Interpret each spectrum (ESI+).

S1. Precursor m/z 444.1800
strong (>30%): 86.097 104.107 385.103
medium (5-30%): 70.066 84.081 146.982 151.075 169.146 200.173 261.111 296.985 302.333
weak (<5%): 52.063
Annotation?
Ion C19H30N3O7S+, likely [M+H]+ of C19H29N3O7S; structure open. Class: Carboxylic acids and derivatives. This scan alone may not settle the call. Retention 157 s.
Annotated peaks: m/z 70.066 C4H8N+; m/z 84.081 C5H10N+; m/z 86.097 C5H12N+; m/z 104.107 C5H14NO+; m/z 151.075 C9H11O2+; m/z 261.111 C15H17O4+
Ranked candidates for C19H29N3O7S [M+H]+: 0.15 CCCCC=CC=CC(=O)NC(CCC(=O)NC(CS)C(=O)NCC(=O)O)C(=O)O (in silico); 0.85 none of these

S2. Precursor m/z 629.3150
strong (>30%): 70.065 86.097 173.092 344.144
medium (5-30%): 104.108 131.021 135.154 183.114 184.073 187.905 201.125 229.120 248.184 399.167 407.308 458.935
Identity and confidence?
Ion C27H45N6O11+, likely [M+H]+ of C27H44N6O11; structure open. Retention 159 s.
Annotated peaks: m/z 70.065 C4H8N+; m/z 86.097 C5H12N+; m/z 104.108 C5H14NO+; m/z 173.092 C7H13N2O3+; m/z 183.114 C9H15N2O2+; m/z 229.120 C11H13N6+

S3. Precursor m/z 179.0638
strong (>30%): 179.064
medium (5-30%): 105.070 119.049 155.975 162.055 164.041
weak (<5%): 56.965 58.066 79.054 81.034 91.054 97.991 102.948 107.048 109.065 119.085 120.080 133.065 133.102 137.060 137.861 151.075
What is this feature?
Likely inorganic or metal-containing ion. This scan alone may not settle the call. Retention 157 s.

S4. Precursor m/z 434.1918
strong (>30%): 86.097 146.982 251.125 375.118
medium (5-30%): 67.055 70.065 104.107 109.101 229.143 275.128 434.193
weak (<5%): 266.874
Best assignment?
A weak lead: LPC 9:1;O, C17H34NO8P, [M+Na]+. Retention 153 s.
Annotated peaks: m/z 67.055 C5H7+; m/z 70.065 C4H8N+; m/z 86.097 C5H12N+; m/z 104.107 C5H14NO+; m/z 109.101 C8H13+; m/z 146.982 C2H5NaO4P+; m/z 229.143 C12H21O4+; m/z 251.125 C12H20NaO4+; m/z 275.128 C16H19O4+; m/z 375.118 C14H25NaO8P+; m/z 434.193 C17H34NNaO8P+ (precursor)

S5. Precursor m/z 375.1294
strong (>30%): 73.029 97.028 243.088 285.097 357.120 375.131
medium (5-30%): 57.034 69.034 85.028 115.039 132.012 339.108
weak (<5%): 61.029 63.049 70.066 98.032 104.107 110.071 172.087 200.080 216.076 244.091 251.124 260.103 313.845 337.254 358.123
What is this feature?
Ion C17H19N4O6+, likely [M+H]+ of C17H18N4O6; structure open. Class: Pteridines and derivatives. Retention 155 s.
Annotated peaks: m/z 57.034 C3H5O+; m/z 69.034 C4H5O+; m/z 70.066 C4H8N+; m/z 73.029 C3H5O2+; m/z 85.028 C4H5O2+; m/z 97.028 C5H5O2+; m/z 115.039 C5H7O3+; m/z 172.087 C10H10N3+; m/z 216.076 C11H10N3O2+; m/z 243.088 C12H11N4O2+; m/z 285.097 C14H13N4O3+; m/z 339.108 C17H15N4O4+; m/z 357.120 C17H17N4O5+; m/z 375.131 C17H19N4O6+ (precursor)
Ranked candidates for C17H18N4O6 [M+H]+: 0.30 Vitamin B2 aldehyde, Cc1cc2nc3c(=O)[nH]c(=O)nc-3n(CC(O)C(O)C(O)C=O)c2cc1C; 0.14 Cc1cc2nc3c(=O)[nH]c(=O)nc-3n(CC3OC(O)C(O)C3O)c2cc1C; 0.56 none of these

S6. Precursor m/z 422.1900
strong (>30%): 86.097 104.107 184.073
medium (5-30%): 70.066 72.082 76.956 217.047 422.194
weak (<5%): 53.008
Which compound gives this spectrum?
Low-mass fragments fit 104.107 C5H14NO+, 86.097 C5H12N+, 70.066 C4H8N+. Candidate ion formulas, none certain: C18H29N3NaO7+ (82% of fragment height). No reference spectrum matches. Retention 158 s.

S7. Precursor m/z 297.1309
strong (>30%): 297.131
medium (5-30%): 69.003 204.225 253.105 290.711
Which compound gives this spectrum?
Tentative composition C13H22NaO6+. Retention 149 s.

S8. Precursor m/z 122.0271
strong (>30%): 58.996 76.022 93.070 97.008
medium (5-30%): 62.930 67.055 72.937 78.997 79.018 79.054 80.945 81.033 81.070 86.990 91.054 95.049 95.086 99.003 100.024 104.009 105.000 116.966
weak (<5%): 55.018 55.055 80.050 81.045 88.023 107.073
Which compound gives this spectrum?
Neutral losses: NH3 to 105.000, H2O + NH3 to 86.990, CH2O2 to 76.022. No confident formula. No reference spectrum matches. Retention 154 s.

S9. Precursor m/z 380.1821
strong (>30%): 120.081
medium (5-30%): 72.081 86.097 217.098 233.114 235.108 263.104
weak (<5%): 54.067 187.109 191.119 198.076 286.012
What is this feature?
Likely Phe-Asp-Val, CC(C)C(NC(=O)C(CC(=O)O)NC(=O)C(N)Cc1ccccc1)C(=O)O or a close isomer (C18H25N3O6, [M+H]+). Class: Carboxylic acids and derivatives. Retention 159 s.
Annotated peaks: m/z 72.081 C4H10N+; m/z 86.097 C5H12N+; m/z 120.081 C8H10N+; m/z 187.109 C8H15N2O3+; m/z 235.108 C12H15N2O3+
Ranked candidates for C18H25N3O6 [M+H]+: 0.71 Phe-Asp-Val, CC(C)C(NC(=O)C(CC(=O)O)NC(=O)C(N)Cc1ccccc1)C(=O)O; 0.29 none of these

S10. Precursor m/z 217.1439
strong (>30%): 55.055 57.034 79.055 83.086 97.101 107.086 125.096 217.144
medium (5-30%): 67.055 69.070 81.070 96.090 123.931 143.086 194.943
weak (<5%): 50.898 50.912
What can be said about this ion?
A weak lead: MG 8:0;O, C11H22O5, [M+H-H2O]+. Retention 156 s.
Annotated peaks: m/z 55.055 C4H7+; m/z 57.034 C3H5O+; m/z 67.055 C5H7+; m/z 69.070 C5H9+; m/z 79.055 C6H7+; m/z 81.070 C6H9+; m/z 83.086 C6H11+; m/z 97.101 C7H13+; m/z 107.086 C8H11+; m/z 125.096 C8H13O+; m/z 217.144 C11H21O4+ (precursor)

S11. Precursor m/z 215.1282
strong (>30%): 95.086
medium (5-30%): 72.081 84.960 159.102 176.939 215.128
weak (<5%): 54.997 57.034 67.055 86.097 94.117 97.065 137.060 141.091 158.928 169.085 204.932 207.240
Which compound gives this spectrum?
Tentative composition C11H19O4+. This scan alone may not settle the call. Retention 153 s.
Annotated peaks: m/z 67.055 C5H7+; m/z 95.086 C7H11+; m/z 141.091 C8H13O2+; m/z 159.102 C8H15O3+; m/z 215.128 C11H19O4+ (precursor)

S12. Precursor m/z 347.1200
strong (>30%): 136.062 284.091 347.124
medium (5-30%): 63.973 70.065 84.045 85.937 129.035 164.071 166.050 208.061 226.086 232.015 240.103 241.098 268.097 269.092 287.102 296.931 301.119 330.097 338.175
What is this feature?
Low-mass fragments fit 136.062 C5H6N5+, 84.045 C4H6NO+, 70.065 C4H8N+. No confident formula. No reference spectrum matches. Retention 151 s.

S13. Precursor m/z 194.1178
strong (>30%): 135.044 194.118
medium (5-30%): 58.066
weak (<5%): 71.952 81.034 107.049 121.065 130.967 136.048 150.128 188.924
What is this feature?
Tentatively (4-carboxyphenyl)methyl-trimethylazanium, C[N+](C)(C)Cc1ccc(C(=O)O)cc1 (C11H16NO2, [M]+). Retention 151 s.
Annotated peaks: m/z 58.066 C3H8N+; m/z 135.044 C8H7O2+; m/z 150.128 C10H16N+; m/z 194.118 C11H16NO2+ (precursor)
Ranked candidates for C11H16NO2 [M]+: 0.57 (4-carboxyphenyl)methyl-trimethylazanium, C[N+](C)(C)Cc1ccc(C(=O)O)cc1; 0.06 (3-carboxyphenyl)methyl-trimethylazanium, C[N+](C)(C)Cc1cccc(C(=O)O)c1; 0.37 none of these

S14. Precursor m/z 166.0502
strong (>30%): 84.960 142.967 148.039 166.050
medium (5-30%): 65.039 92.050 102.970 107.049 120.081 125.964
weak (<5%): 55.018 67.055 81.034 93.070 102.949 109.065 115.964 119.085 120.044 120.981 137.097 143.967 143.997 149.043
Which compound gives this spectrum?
Reads as calcium adduct ion (CaC2H12N3O3+). Retention 158 s.

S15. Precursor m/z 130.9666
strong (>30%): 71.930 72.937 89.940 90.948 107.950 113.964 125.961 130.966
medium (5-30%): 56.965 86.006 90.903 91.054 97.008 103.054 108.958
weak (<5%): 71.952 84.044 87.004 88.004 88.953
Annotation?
Reads as iron adduct ion (FeC2H5NO2+). Retention 155 s.

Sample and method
Source: Mus musculus
Mass spectrometer: Q Exactive
Preparation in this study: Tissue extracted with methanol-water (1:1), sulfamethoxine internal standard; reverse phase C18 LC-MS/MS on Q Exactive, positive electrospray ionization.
This injection: method: C18 reverse phase, positive ESI, Q Exactive; sex: female; extract: methanol-water (1:1); material: kidney
Project: ABX 3D Mouse Plates 17-21
